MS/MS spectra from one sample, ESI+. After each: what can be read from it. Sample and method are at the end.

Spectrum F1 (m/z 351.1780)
85.0042  5 / 123.0418  13 (C5H8NaO2+) / 233.1149  11 (C12H18NaO3+) / 235.0938  16 (C11H16NaO4+) / 237.1088  6 (C11H18NaO4+) / 293.1369  52 / 351.1781  100 (C17H28NaO6+ (precursor))
Call: C17H28NaO6+; most likely C17H28O6 as [M+Na]+. No structure assigned. Retention 474 s.

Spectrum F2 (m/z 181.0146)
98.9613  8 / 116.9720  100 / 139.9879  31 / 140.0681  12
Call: Likely inorganic or metal-containing ion. Retention 476 s.

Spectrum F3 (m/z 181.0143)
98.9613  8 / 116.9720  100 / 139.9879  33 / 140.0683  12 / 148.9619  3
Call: Likely inorganic or metal-containing ion. Retention 481 s.

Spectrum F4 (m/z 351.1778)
89.8712  5 / 123.0416  14 (C5H8NaO2+) / 130.0409  5 / 179.0687  6 (C8H12NaO3+) / 233.1148  7 (C12H18NaO3+) / 235.0943  16 (C11H16NaO4+) / 237.1102  10 (C11H18NaO4+) / 251.1261  7 (C12H20NaO4+) / 291.1572  10 (C15H24NaO4+ (C2H4O2 lost)) / 293.1356  61 (C14H22NaO5+ (C3H6O lost)) / 351.1782  100 (C17H28NaO6+ (precursor))
Call: C17H28NaO6+; most likely C17H28O6 as [M+Na]+. No structure assigned. Retention 495 s.

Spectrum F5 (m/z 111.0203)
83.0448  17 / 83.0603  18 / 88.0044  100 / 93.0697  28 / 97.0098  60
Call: Best ion formula, uncertain: C2H8O3P+. A better scan would help confirm this. Retention 500 s.

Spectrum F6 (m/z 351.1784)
98.0781  5 / 123.0419  18 (C5H8NaO2+) / 144.9216  6 / 151.9118  5 / 160.8161  6 / 179.0680  7 (C8H12NaO3+) / 235.0948  25 (C11H16NaO4+) / 237.1096  11 (C11H18NaO4+) / 251.1254  7 (C12H20NaO4+) / 291.1572  7 (C15H24NaO4+ (C2H4O2 lost)) / 293.1356  78 (C14H22NaO5+ (C3H6O lost)) / 351.1783  100 (C17H28NaO6+ (precursor))
Call: C17H28NaO6+; most likely C17H28O6 as [M+Na]+. No structure assigned. Retention 500 s.

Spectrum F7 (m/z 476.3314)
91.9037  5 / 150.1925  5 / 224.2752  4 / 235.0518  43 (C12H12O3P+) / 291.1147  60 (C16H20O3P+) / 347.1770  100 (C20H28O3P+) / 403.2409  27 (C24H36O3P+ (C4H11N lost)) / 459.3031  15 (C28H44O3P+ (NH3 lost)) / 470.1493  5
Call: Tentatively bis(2,4-ditert-butylphenyl) hydrogen phosphite, CC(C)(C)c1ccc(OP(O)Oc2ccc(C(C)(C)C)cc2C(C)(C)C)c(C(C)(C)C)c1 (C28H43O3P, [M+NH4]+). Likely class: Benzene and substituted derivatives. Retention 500 s.
Possible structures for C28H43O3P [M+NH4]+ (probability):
  0.56 bis(2,4-ditert-butylphenyl) hydrogen phosphite, CC(C)(C)c1ccc(OP(O)Oc2ccc(C(C)(C)C)cc2C(C)(C)C)c(C(C)(C)C)c1
  0.44 other

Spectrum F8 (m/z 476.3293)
235.0521  39 (C12H12O3P+) / 291.1146  65 (C16H20O3P+) / 347.1772  100 (C20H28O3P+) / 403.2401  31 (C24H36O3P+ (C4H11N lost)) / 459.3015  13 (C28H44O3P+ (NH3 lost))
Call: Tentatively bis(2,4-ditert-butylphenyl) hydrogen phosphite, CC(C)(C)c1ccc(OP(O)Oc2ccc(C(C)(C)C)cc2C(C)(C)C)c(C(C)(C)C)c1 (C28H43O3P, [M+NH4]+). Likely class: Benzene and substituted derivatives. Retention 501 s.
Possible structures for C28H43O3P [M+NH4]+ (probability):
  0.57 bis(2,4-ditert-butylphenyl) hydrogen phosphite, CC(C)(C)c1ccc(OP(O)Oc2ccc(C(C)(C)C)cc2C(C)(C)C)c(C(C)(C)C)c1
  0.43 other

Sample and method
Instrument: Q Exactive
Study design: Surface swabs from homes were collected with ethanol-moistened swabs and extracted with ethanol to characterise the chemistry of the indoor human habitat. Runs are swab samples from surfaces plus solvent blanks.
Run type: blank
Dataset: Homechem LCMS data
Keywords: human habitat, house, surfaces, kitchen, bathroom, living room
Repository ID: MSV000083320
